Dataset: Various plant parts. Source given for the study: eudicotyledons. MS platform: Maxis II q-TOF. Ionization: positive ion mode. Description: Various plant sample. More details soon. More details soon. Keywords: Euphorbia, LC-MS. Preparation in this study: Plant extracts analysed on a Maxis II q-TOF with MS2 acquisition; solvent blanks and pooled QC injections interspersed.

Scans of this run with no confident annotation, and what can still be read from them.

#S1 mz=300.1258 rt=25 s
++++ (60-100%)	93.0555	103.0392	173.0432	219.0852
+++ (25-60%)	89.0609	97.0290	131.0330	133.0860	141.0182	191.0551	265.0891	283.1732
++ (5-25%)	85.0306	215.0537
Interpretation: Ranked ion formulas (unconfirmed): C14H22NO4S+ 0.52. Top candidate: [M+H]+ of C14H21NO4S. If C14H22NO4S+: assigned ions: 265.0891 C14H17O3S+, 219.0852 C13H15OS+, 215.0537 C13H11OS+, 173.0432 C11H9S+, 141.0182 C6H5O4+, 131.0330 C5H7O4+, 103.0392 C4H7O3+, 97.0290 C5H5O2+, 93.0555 C3H9O3+. Mass differences fit H2O + NH3 to 265.0891.

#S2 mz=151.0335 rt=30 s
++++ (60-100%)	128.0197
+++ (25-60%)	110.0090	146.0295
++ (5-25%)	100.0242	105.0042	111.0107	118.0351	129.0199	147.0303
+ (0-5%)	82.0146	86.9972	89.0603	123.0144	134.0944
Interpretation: Probably not a sample metabolite as such: magnesium adduct ion, MgC5H7N2O2+.

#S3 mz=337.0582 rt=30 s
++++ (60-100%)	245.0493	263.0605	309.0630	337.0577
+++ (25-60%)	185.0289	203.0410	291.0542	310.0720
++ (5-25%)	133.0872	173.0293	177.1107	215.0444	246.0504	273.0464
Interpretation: Mass differences fit CO to 309.0630, CH2O2 to 291.0542.

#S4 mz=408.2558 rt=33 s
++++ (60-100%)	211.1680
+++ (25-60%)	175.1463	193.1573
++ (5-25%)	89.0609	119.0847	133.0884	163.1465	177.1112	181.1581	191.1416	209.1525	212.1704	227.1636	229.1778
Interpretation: By mass alone: 89.0609 C4H9O2+.

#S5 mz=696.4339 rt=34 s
++++ (60-100%)	133.0854 [C6H13O3+ (*CCOCCOCCO)]	696.4385 [C30H66NO16+ precursor]
+++ (25-60%)	89.0611 [C4H9O2+ (*CCOCCO)]	177.1106 [C8H17O4+ (*CCOCCOCCOCCO)]	679.4119 [C30H63O16+]
++ (5-25%)	87.0457 [C4H7O2+]	131.0699 [C6H11O3+]	134.0894	175.0948 [C8H15O4+]	221.1372 [C10H21O5+ (*CCOCCOCCOCCOCCO)]	265.1640 [C12H25O6+ (*CCOCCOCCOCCOCCOCCO)]	353.2170 [C16H33O8+ (*CCOCCOCCOCCOCCOCCOCCOCCO)]	680.4150	694.4455
Interpretation: Likely HO-PEG15-OH, OCCOCCOCCOCCOCCOCCOCCOCCOCCOCCOCCOCCOCCOCCOCCO (C30H62O16, [M+NH4]+). Class: Organooxygen compounds.
Ranked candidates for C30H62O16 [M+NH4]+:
  0.75 HO-PEG15-OH, OCCOCCOCCOCCOCCOCCOCCOCCOCCOCCOCCOCCOCCOCCOCCO
  0.25 something else

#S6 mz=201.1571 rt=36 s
++++ (60-100%)	156.1374 [C9H18NO+]	184.1322 [C10H18NO2+]
+++ (25-60%)	72.0835
++ (5-25%)	157.1414	167.1084	185.1365
+ (0-5%)	85.0681	118.0868 [C5H12NO2+]	125.1070	139.1136	173.1391	183.1019	185.0811	201.1598 [C10H21N2O2+ precursor]
Interpretation: C10H21N2O2+; most likely C10H20N2O2 as [M+H]+. No structure assigned.
Ranked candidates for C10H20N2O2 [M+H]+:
  0.07 3-methyl-2-(pentanoylamino)butanamide, CCCCC(=O)NC(C(N)=O)C(C)C
  0.07 2-(2,2-dimethylpropanoylamino)-3-methylbutanamide, CC(C)C(NC(=O)C(C)(C)C)C(N)=O
  0.04 3-methyl-2-(3-methylbutanoylamino)butanamide, CC(C)CC(=O)NC(C(N)=O)C(C)C
  0.82 something else

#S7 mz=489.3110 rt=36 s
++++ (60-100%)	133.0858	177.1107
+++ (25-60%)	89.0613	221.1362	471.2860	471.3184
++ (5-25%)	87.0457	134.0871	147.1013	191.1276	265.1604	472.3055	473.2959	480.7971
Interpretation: By mass alone: 89.0613 C4H9O2+, 87.0457 C4H7O2+.

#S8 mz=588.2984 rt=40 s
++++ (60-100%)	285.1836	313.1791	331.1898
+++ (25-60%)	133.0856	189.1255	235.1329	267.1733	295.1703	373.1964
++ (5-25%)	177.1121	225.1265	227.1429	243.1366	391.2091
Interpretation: Ranked ion formulas (unconfirmed): C28H46NO12+ 0.23; C35H42NO7+ 0.15.

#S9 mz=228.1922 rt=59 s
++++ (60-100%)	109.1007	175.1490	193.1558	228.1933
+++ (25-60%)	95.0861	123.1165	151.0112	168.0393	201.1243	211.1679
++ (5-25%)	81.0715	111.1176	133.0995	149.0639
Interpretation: Mass differences fit H2O + NH3 to 193.1558.

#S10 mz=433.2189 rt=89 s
++++ (60-100%)	267.1742 [C19H23O+]	285.1834 [C19H25O2+]	295.1668 [C20H23O2+]	313.1794 [C20H25O3+]	373.1971 [C22H29O5+]	433.2207 [C24H33O7+ precursor]
+++ (25-60%)	149.0954 [C10H13O+]	187.1089	189.1280 [C13H17O+]	197.1306 [C15H17+]	201.1260 [C14H17O+]	229.1239 [C15H17O2+]	229.1560 [C16H21O+]	331.1890 [C20H27O4+]
Interpretation: C24H33O7+; most likely C24H32O7 as [M+H]+. No structure assigned.

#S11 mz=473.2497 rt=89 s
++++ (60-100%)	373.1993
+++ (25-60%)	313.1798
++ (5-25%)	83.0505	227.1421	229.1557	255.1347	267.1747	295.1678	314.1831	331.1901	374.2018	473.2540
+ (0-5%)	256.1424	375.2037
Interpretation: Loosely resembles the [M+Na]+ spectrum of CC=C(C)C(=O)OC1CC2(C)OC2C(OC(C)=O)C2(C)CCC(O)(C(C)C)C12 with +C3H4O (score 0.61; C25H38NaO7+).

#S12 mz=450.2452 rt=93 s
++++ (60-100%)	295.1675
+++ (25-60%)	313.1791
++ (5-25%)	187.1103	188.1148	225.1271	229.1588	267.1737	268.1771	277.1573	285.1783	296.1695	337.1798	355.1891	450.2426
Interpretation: C24H36NO7+; most likely C24H32O7 as [M+NH4]+. No structure assigned.

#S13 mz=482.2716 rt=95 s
++++ (60-100%)	285.1824 [C19H25O2+]	313.1779
+++ (25-60%)	187.1098 [C13H15O+]	215.1413 [C15H19O+]	225.1261 [C16H17O+]	239.1786 [C18H23+]	243.1377 [C16H19O2+]	257.1881 [C18H25O+]	267.1718	295.1672	433.2242 [C24H33O7+]
++ (5-25%)	229.1232 [C15H17O2+]	229.1544	345.2077
Interpretation: Ion formula C25H40NO8+; adduct and structure open.

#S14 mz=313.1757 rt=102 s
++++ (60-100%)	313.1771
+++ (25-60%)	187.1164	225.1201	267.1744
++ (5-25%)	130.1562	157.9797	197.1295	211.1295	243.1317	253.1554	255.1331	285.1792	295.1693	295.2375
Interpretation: Best ion formula, uncertain: C20H25O3+. This scan alone may not settle the call.

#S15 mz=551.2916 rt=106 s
++++ (60-100%)	433.2182
+++ (25-60%)	173.0977 [C12H13O+]	267.1693 [C14H23N2O3+]	285.1820	295.1691 [C20H23O2+]	312.1672	313.1742 [C15H25N2O5+]	373.1965	434.2253
++ (5-25%)	136.0884	268.1787	294.1543 [C12H24NO7+]	296.1741	345.2032
Interpretation: Best ion formula, uncertain: C28H43N2O9+. Another ion of the same compound would help confirm this.

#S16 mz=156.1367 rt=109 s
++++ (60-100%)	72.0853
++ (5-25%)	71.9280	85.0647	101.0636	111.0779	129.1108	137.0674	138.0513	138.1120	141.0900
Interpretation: Ion formula C9H18NO+; adduct and structure open. Possibly formed in the source. Some main peaks are unassigned, so the spectrum may be mixed.

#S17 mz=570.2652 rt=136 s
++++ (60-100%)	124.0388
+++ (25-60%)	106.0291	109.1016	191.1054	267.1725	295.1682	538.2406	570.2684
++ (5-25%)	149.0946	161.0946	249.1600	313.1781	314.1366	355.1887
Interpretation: Mass differences fit CH4O to 538.2406. By mass alone: 109.1016 C8H13+.

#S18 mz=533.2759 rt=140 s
++++ (60-100%)	201.1264 [C14H17O+]	295.1665 [C20H23O2+]	313.1786 [C20H25O3+]
+++ (25-60%)	83.0505 [C5H7O+]	177.0892 [C11H13O2+]	229.1216 [C15H17O2+]	239.1386	267.1718 [C19H23O+]	285.1847 [C19H25O2+]
++ (5-25%)	85.0653 [C5H9O+]	161.0951 [C11H13O+]	187.1096 [C13H15O+]	277.1555 [C20H21O+]	314.1867
Interpretation: Best ion formula, uncertain: C29H41O9+.

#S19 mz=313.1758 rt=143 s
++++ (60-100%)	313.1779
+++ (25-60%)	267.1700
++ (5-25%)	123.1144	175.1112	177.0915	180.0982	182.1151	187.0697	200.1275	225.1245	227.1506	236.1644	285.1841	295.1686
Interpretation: Best ion formula, uncertain: C20H25O3+. This scan alone may not settle the call.

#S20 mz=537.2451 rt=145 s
++++ (60-100%)	105.0338 [C7H5O+]
+++ (25-60%)	267.1727	295.1666	313.1794	537.2468 [C29H38NaO8+ precursor]
++ (5-25%)	161.0950	225.1263	239.1425	249.1632	277.1560	285.1840	296.1708	355.1885	373.1989
Interpretation: Best ion formula, uncertain: C29H38NaO8+. Another ion of the same compound would help confirm this.

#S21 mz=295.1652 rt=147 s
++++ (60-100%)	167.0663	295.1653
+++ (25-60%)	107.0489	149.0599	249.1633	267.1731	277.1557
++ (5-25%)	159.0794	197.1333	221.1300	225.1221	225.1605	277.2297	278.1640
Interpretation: Mass differences fit H2O to 277.1557.

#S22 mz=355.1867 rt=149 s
++++ (60-100%)	267.1728 [C19H23O+]	295.1645
+++ (25-60%)	249.1640 [C19H21+]	277.1570 [C20H21O+]
++ (5-25%)	157.0972	207.1149 [C16H15+]	221.1325 [C17H17+]	225.1238	227.1071 [C15H15O2+]	239.1050 [C16H15O2+]	239.1435 [C17H19O+]	253.1589 [C18H21O+]	269.1789	313.1805 [C20H25O3+]
Interpretation: Best ion formula, uncertain: C22H27O4+. This scan alone may not settle the call.

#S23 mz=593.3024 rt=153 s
++++ (60-100%)	295.1672	313.1780	475.2308 [C21H40KO9+]
+++ (25-60%)	267.1737	285.1847
++ (5-25%)	83.0525	161.0928	201.1236	225.1250	229.1574 [C16H21O+]	239.1392 [C12H24KO2+]	249.1628	277.1583	373.1964 [C17H34KO6+]
Interpretation: Best ion formula, uncertain: C30H50KO9+. Another ion of the same compound would help confirm this.

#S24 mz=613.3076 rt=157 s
++++ (60-100%)	105.0343 [C7H5O+]	124.0389 [C6H6NO2+]	267.1742 [C19H23O+]	295.1671	313.1789 [C20H25O3+]	537.2455 [C31H37O8+]
+++ (25-60%)	109.1028 [C8H13+]	177.0931	201.1244 [C9H17N2O3+]	229.1229 [C15H17O2+]	285.1839 [C19H25O2+]	555.2478
++ (5-25%)	173.1294 [C8H17N2O2+]	277.1564
Interpretation: Best ion formula, uncertain: C33H45N2O9+. Another ion of the same compound would help confirm this.

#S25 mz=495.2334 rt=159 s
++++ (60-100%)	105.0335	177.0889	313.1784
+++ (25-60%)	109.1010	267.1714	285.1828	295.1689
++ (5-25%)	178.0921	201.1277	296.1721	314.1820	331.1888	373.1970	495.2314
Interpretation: Ranked ion formulas (unconfirmed): C22H40O10P+ 0.51; C24H35N2O9+ 0.23; C27H36NaO7+ 0.14. Top candidate: [M+H]+ of C22H39O10P. If C22H40O10P+: main product ions: 373.1970 C15H34O8P+, 201.1277 C14H17O+, 177.0889 C11H13O2+, 109.1010 C8H13+, 105.0335 C7H5O+.

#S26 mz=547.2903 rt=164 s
++++ (60-100%)	267.1725 [C19H23O+]	295.1683 [C20H23O2+]	313.1802 [C20H25O3+]	431.2052 [C24H31O7+]
+++ (25-60%)	83.0512	161.0954 [C11H13O+]	187.1097 [C13H15O+]	225.1617 [C17H21+]	229.1566 [C16H21O+]	249.1618 [C19H21+]	285.1813 [C19H25O2+]	311.1624 [C20H23O3+]	471.2376 [C27H35O7+]	547.2936 [C30H43O9+ precursor]
Interpretation: Best ion formula, uncertain: C30H43O9+.

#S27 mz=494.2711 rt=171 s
++++ (60-100%)	295.1678	417.2259 [C24H33O6+]
+++ (25-60%)	296.1707	297.1812 [C20H25O2+]	313.1785 [C20H25O3+]	418.2272
++ (5-25%)	243.1359 [C16H19O2+]	267.1769	269.1897 [C19H25O+]	277.1558	315.1879	337.1779	355.1886	357.2053 [C22H29O4+]
Interpretation: Best ion formula, uncertain: C26H40NO8+. This scan alone may not settle the call.

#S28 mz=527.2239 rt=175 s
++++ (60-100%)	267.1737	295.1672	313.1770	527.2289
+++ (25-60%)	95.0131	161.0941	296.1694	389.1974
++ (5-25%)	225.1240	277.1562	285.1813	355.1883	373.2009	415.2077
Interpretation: Ranked ion formulas (unconfirmed): C22H40O12P+ 0.15.

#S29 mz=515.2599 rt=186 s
++++ (60-100%)	83.0509 [C5H7O+]	313.1798 [C20H25O3+]
+++ (25-60%)	239.1436 [C17H19O+]	267.1724 [C19H23O+]	285.1827 [C19H25O2+]	295.1666 [C20H23O2+]
++ (5-25%)	197.1275	225.1203	229.1207 [C15H17O2+]	257.1555 [C17H21O2+]	257.1858	331.1930 [C20H27O4+]	355.1898 [C22H27O4+]	515.2610 [C29H39O8+ precursor]
Interpretation: Best ion formula, uncertain: C29H39O8+.
